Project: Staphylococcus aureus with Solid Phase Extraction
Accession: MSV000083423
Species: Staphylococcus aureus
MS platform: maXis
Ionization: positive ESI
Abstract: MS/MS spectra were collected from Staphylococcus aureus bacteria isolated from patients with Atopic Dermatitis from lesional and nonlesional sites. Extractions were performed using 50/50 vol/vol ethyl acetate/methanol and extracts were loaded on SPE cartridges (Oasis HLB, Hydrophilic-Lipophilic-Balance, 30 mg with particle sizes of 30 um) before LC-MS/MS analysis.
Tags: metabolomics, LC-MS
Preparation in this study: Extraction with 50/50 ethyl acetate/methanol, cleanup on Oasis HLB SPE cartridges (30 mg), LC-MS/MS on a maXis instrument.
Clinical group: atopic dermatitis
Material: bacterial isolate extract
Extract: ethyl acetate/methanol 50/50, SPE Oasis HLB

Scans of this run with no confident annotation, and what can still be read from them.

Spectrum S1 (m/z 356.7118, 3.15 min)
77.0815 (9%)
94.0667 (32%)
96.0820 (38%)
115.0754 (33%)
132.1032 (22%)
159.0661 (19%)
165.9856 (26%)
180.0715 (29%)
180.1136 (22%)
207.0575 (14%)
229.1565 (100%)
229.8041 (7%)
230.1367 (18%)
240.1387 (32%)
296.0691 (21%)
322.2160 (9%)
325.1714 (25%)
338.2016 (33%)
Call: Small ions: 132.1032 C6H14NO2+, 96.0820 C6H10N+. No formula scored well. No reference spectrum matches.

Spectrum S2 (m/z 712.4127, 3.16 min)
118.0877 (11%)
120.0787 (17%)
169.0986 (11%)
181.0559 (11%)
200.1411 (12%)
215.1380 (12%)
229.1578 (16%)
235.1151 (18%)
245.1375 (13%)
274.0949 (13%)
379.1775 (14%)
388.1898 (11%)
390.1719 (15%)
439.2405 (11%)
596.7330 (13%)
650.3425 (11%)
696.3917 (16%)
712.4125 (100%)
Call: Tentative formulas, best first: C33H62NO15+ 0.09. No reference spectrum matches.

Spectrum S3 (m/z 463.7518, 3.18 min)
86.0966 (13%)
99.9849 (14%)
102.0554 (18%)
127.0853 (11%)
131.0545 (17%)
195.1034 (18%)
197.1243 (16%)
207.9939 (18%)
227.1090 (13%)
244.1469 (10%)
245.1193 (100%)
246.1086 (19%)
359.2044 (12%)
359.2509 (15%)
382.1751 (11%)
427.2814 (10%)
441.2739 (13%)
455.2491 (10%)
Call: Small ions: 102.0554 C4H8NO2+, 86.0966 C5H12N+. No formula scored well. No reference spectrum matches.
